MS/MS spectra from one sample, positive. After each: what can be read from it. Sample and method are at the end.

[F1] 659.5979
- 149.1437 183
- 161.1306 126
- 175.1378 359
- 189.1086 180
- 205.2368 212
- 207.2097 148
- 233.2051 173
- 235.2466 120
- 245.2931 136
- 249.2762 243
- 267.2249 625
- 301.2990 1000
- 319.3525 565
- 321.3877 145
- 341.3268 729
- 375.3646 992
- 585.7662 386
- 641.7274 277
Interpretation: Tentative composition C43H79O4+. Eluted at 3378 s.

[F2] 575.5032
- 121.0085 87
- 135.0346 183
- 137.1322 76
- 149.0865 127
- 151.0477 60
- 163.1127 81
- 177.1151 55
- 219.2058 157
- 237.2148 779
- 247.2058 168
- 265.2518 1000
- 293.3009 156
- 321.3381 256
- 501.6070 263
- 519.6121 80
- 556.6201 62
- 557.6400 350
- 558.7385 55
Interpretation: Tentative composition C37H67O4+. Eluted at 3962 s.

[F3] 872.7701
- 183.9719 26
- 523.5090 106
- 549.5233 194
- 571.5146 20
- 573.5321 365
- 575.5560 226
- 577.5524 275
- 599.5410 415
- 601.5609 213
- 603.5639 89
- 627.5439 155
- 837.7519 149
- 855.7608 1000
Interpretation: Tentative composition C55H102NO6+. Eluted at 4206 s.

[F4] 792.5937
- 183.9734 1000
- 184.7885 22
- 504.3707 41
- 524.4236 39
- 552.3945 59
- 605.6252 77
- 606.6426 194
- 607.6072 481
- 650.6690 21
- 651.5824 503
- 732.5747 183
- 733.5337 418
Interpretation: Tentative composition C46H83NO7P+. This scan alone may not settle the call. Eluted at 3357 s.

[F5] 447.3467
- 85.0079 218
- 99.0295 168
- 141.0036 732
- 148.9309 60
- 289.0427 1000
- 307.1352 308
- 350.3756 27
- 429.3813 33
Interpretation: Tentative composition C28H47O4+. Some main peaks are unassigned, so the spectrum may be mixed. Eluted at 3820 s.

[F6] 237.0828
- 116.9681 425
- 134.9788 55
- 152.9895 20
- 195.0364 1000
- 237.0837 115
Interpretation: Likely calcium adduct ion: CaC8H21O3S+. Confidence 0.93. Eluted at 4095 s.

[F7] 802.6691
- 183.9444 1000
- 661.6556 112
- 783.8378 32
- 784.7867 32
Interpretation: Tentative composition C46H93NO7P+. Some main peaks are unassigned, so the spectrum may be mixed. Eluted at 4035 s.

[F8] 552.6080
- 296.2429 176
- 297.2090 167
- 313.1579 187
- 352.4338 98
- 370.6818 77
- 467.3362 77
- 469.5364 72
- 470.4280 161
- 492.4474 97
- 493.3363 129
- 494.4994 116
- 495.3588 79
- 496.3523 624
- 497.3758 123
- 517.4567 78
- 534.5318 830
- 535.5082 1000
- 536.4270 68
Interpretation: Tentative composition C37H78NO+. This scan alone may not settle the call. Eluted at 5123 s.

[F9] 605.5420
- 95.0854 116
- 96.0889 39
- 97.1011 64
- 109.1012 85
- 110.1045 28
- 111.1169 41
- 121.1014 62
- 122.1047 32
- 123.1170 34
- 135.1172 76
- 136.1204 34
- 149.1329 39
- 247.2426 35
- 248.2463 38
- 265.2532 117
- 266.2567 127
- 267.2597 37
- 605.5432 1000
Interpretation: Small ions: 149.1329 C11H17+, 135.1172 C10H15+, 123.1170 C9H15+, 121.1014 C9H13+, 111.1169 C8H15+, 109.1012 C8H13+, 97.1011 C7H13+, 95.0854 C7H11+. Eluted at 2968 s.

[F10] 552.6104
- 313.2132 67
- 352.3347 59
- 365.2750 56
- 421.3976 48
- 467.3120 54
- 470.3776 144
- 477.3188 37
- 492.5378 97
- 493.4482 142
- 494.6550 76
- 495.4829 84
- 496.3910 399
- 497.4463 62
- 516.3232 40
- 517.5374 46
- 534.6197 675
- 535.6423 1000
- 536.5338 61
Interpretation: Tentative composition C37H78NO+. This scan alone may not settle the call. Eluted at 4966 s.

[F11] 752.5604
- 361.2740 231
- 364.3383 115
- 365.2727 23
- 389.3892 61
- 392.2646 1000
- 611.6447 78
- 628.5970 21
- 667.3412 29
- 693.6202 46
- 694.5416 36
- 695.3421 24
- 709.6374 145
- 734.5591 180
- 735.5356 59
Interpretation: Tentative composition C43H79NO7P+. Eluted at 4728 s.

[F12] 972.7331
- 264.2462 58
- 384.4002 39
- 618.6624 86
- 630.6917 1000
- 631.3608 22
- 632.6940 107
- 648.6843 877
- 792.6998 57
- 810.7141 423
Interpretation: Ion C54H102NO13+, likely [M+H]+ of C54H101NO13; structure open. Likely class: Sphingolipids. This scan alone may not settle the call. Confidence 0.92. Eluted at 3697 s.
Peak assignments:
- m/z 630.6917 C44H88N+
- m/z 810.7141 C53H94O5+•

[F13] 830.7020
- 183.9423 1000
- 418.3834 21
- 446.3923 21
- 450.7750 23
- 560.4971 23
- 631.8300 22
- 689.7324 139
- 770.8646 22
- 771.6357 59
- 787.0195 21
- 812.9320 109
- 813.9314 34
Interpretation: Tentative composition C48H97NO7P+. This scan alone may not settle the call. Some main peaks are unassigned, so the spectrum may be mixed. Eluted at 4502 s.

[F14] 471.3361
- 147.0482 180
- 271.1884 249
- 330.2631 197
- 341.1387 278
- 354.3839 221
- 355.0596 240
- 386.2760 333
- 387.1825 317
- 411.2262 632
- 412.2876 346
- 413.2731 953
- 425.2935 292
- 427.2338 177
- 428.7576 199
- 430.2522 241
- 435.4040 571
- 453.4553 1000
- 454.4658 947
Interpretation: Neutral losses: C2H6O to 425.2935. Eluted at 5113 s.

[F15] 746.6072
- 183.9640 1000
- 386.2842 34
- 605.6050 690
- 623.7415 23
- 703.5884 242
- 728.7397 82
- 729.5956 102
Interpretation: Formula candidates: C42H85NO7P+ (score 0.47, explains 58%). Eluted at 4589 s.

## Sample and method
Organism or sample type: Homo sapiens
Instrument: LTQ Orbitrap Velos
Preparation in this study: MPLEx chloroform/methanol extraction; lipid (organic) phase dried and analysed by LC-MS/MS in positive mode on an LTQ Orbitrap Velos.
Sample: method: lipidomics, positive mode; material: Calu-3 2B4 cells; time: 12 hours; treatment: mock infection
Data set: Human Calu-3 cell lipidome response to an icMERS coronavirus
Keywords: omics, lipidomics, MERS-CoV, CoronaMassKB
